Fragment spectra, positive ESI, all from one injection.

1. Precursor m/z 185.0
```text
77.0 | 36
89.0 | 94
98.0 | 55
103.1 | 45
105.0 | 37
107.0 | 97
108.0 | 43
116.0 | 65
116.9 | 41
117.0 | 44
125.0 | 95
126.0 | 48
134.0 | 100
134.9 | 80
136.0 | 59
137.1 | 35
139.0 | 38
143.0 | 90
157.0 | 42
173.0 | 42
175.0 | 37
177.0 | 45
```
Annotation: Reads as inorganic or metal-containing ion. Elutes at 2.0 min.

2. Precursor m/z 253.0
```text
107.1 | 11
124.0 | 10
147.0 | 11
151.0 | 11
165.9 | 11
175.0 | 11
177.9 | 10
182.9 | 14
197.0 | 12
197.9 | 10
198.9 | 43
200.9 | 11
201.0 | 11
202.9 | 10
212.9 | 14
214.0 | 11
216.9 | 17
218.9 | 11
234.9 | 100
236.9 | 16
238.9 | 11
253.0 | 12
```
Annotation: Reads as inorganic or metal-containing ion. Elutes at 2.0 min.

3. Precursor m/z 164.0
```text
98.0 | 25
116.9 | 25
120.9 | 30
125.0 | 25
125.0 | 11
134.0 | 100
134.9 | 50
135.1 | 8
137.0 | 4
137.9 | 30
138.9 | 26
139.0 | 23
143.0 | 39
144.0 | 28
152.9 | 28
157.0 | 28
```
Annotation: Reads as inorganic or metal-containing ion. Elutes at 2.3 min.

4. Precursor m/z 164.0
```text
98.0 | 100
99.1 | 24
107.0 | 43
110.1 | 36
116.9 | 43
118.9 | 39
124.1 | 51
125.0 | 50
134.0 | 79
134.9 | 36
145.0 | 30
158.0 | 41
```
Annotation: Reads as inorganic or metal-containing ion. Elutes at 2.6 min.

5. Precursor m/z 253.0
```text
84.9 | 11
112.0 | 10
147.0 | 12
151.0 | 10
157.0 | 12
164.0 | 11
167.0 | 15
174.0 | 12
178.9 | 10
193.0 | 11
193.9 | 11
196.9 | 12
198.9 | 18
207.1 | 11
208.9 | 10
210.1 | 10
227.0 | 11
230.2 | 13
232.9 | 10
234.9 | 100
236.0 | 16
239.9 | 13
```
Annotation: Reads as inorganic or metal-containing ion. Elutes at 2.8 min.

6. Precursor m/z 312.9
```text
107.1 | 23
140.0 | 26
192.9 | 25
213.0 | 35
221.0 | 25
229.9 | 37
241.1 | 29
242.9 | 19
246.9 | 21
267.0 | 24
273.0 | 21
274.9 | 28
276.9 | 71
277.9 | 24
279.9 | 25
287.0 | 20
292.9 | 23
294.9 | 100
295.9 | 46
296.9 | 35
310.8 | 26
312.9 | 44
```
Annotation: Reads as inorganic or metal-containing ion. Elutes at 2.9 min.

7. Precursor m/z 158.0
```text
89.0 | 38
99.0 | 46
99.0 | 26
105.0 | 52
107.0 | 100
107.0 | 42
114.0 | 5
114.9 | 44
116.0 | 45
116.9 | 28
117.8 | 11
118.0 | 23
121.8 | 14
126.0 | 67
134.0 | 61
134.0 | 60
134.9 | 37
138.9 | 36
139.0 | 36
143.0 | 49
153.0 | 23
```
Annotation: Reads as inorganic or metal-containing ion. Elutes at 3.0 min.

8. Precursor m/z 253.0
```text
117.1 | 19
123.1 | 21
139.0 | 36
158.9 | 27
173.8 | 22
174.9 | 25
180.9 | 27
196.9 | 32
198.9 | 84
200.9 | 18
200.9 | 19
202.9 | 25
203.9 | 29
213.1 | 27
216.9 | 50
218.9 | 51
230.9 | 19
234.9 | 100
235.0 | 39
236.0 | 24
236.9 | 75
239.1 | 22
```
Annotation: Reads as inorganic or metal-containing ion. Elutes at 3.0 min.

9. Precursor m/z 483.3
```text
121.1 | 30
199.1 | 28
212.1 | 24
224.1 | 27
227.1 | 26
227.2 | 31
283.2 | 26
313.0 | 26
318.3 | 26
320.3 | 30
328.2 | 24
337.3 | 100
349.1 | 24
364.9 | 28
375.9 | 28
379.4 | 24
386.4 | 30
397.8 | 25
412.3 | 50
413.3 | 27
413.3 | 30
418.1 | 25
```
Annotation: Best ion formula, uncertain: C26H47N2O6+. A better scan would help confirm this. Elutes at 4.4 min.

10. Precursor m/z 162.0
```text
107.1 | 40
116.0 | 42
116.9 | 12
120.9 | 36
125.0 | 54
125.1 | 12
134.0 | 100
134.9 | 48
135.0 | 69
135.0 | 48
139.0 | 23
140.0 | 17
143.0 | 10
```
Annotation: Reads as inorganic or metal-containing ion. Elutes at 4.4 min.

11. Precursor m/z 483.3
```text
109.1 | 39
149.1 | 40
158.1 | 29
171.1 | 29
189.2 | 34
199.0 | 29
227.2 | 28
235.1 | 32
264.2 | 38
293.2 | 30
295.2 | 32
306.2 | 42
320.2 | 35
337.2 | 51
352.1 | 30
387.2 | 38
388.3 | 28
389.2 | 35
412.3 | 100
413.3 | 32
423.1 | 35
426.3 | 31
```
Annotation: Tentatively glycocholic acid, CC(CCC(=O)NCC(=O)O)C1CCC2C3C(O)CC4CC(O)CCC4(C)C3CC(O)C12C or a related isomer (C26H43NO6, [M+NH4]+). Elutes at 4.4 min.
Structure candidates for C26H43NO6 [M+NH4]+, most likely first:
  0.08 CC(CCC(=O)NCC(=O)O)C1CCC2C3CC(O)C4CC(O)CCC4(C)C3CC(O)C12C
  0.07 glycocholic acid, CC(CCC(=O)NCC(=O)O)C1CCC2C3C(O)CC4CC(O)CCC4(C)C3CC(O)C12C
  0.06 glycohyocholic acid, CC(CCC(=O)NCC(=O)O)C1CCC2C3C(O)C(O)C4CC(O)CCC4(C)C3CCC12C
  0.05 CC(CCC(=O)NCC(=O)O)C1CCC2C3(O)CCC4CC(O)CCC4(C)C3CC(O)C12C
  0.03 CC(CCC(=O)O)C1CCC2C3C(O)CC4CC(OC(=O)CN)CCC4(C)C3CC(O)C12C
  0.71 other

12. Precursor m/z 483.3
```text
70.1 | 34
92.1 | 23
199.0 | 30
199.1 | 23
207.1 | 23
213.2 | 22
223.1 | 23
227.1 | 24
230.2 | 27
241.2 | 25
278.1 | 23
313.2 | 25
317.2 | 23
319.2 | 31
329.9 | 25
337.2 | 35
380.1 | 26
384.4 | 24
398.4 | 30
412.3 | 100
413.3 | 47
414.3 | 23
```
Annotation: Likely glycocholic acid, CC(CCC(=O)NCC(=O)O)C1CCC2C3C(O)CC4CC(O)CCC4(C)C3CC(O)C12C or a close isomer (C26H43NO6, [M+NH4]+). Elutes at 4.5 min.

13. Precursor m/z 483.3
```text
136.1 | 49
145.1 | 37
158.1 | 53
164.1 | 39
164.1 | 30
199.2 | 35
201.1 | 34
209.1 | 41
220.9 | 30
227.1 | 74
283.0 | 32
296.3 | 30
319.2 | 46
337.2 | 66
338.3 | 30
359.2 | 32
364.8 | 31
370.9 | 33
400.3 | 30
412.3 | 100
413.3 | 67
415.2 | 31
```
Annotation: Tentatively glycocholic acid, CC(CCC(=O)NCC(=O)O)C1CCC2C3C(O)CC4CC(O)CCC4(C)C3CC(O)C12C or a related isomer (C26H43NO6, [M+NH4]+). Elutes at 4.6 min.
Structure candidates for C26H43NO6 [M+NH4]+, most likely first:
  0.32 glycocholic acid, CC(CCC(=O)NCC(=O)O)C1CCC2C3C(O)CC4CC(O)CCC4(C)C3CC(O)C12C
  0.04 CC(CCC(=O)NCC(=O)O)C1CCC2C3CC(O)C4CC(O)CCC4(C)C3CC(O)C12C
  0.64 other

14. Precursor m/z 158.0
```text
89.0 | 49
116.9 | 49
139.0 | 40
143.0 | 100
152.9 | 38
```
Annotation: Reads as inorganic or metal-containing ion. Elutes at 4.6 min.

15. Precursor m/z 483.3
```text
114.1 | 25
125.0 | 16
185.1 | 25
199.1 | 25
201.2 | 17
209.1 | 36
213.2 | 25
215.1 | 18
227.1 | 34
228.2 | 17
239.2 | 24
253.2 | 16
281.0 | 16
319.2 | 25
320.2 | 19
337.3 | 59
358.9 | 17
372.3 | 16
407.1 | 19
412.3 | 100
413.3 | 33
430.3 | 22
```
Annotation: Likely glycocholic acid, CC(CCC(=O)NCC(=O)O)C1CCC2C3C(O)CC4CC(O)CCC4(C)C3CC(O)C12C or a close isomer (C26H43NO6, [M+NH4]+). Likely class: Steroids and steroid derivatives. Elutes at 4.7 min.
Structure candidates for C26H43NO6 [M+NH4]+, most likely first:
  0.24 glycocholic acid, CC(CCC(=O)NCC(=O)O)C1CCC2C3C(O)CC4CC(O)CCC4(C)C3CC(O)C12C
  0.14 CC(CCC(=O)NCC(=O)O)C1CCC2C3CC(O)C4CC(O)CCC4(C)C3CC(O)C12C
  0.11 CC(CCC(=O)NCC(=O)O)C1CCC2C3CC(O)C4C(O)CCCC4(C)C3CC(O)C12C
  0.07 CC(CCC(=O)NCOC=O)C1CCC2C3C(O)CC4CC(O)CCC4(C)C3CC(O)C12C
  0.05 CC(CCC(=O)C(N)C(=O)O)C1CCC2C3C(O)CC4CC(O)CCC4(C)C3CC(O)C12C
  0.39 other

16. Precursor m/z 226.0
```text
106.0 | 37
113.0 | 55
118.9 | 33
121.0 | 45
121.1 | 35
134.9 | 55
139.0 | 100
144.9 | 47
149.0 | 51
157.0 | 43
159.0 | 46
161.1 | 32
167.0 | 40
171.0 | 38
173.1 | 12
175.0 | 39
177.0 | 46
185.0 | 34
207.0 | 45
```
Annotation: Reads as inorganic or metal-containing ion. Elutes at 4.8 min.

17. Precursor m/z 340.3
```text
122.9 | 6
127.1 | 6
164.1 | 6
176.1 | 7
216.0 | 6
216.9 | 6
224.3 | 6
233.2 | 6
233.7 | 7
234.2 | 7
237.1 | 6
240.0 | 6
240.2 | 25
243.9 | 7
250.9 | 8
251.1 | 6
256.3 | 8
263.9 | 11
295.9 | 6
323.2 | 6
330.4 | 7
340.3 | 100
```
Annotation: Best ion formula, uncertain: C20H38NO3+. A better scan would help confirm this. Elutes at 5.2 min.

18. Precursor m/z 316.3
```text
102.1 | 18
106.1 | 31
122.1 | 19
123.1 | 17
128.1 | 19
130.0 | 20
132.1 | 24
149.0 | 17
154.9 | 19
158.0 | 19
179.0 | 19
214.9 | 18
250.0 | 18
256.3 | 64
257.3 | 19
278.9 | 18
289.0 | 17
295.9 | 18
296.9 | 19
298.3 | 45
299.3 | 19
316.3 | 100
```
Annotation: Best ion formula, uncertain: C19H42NO2+. A better scan would help confirm this. Elutes at 5.5 min.

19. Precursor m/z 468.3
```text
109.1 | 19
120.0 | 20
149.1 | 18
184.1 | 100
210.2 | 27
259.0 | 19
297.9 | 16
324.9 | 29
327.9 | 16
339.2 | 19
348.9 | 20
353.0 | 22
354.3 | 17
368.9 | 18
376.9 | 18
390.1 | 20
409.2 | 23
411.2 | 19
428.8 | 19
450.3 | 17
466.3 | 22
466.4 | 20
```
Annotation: Best ion formula, uncertain: C22H47NO7P+. A better scan would help confirm this. Elutes at 5.6 min.

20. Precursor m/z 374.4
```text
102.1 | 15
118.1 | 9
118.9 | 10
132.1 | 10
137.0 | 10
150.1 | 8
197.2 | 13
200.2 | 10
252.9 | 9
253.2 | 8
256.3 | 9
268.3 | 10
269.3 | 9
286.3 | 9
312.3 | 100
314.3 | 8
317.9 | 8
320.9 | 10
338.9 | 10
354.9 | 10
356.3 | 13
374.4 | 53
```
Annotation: Tentatively 2-[hexadecyl-[2-(2-hydroxyethoxy)ethyl]amino]ethanol, CCCCCCCCCCCCCCCCN(CCO)CCOCCO or a related isomer (C22H47NO3, [M+H]+). A better scan would help confirm this. Elutes at 5.6 min.
Structure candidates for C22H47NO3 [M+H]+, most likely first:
  0.52 2-[hexadecyl-[2-(2-hydroxyethoxy)ethyl]amino]ethanol, CCCCCCCCCCCCCCCCN(CCO)CCOCCO
  0.48 other

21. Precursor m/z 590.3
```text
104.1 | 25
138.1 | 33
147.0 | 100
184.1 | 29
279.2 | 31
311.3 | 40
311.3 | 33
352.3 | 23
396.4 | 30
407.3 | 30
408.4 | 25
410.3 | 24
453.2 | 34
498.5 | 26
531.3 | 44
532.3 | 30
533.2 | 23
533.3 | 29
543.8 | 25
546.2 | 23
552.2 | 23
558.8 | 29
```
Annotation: Tentatively the lipid LPC 22:6 (C30H50NO7P, [M+Na]+). Elutes at 6.1 min.

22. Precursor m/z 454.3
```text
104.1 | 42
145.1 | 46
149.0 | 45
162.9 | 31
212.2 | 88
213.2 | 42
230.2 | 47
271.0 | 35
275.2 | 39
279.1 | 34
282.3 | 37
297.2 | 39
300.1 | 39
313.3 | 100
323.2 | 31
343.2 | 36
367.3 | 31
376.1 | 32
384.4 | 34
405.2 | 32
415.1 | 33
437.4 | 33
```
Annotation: Tentatively the lipid LPE 16:0 (C21H44NO7P, [M+H]+). Elutes at 6.1 min.

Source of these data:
Organism listed for the study: Bryozoan and Tunicates
MS platform: maXis
Study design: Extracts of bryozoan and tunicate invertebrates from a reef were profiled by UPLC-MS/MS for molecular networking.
Preparation in this study: Invertebrate extracts analysed by UPLC-MS/MS on a maXis instrument.
Material: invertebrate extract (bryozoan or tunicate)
Method: UPLC-MS/MS, maXis
Project: Moorea Reef Invertebrate Interactions UPLC MS/MS
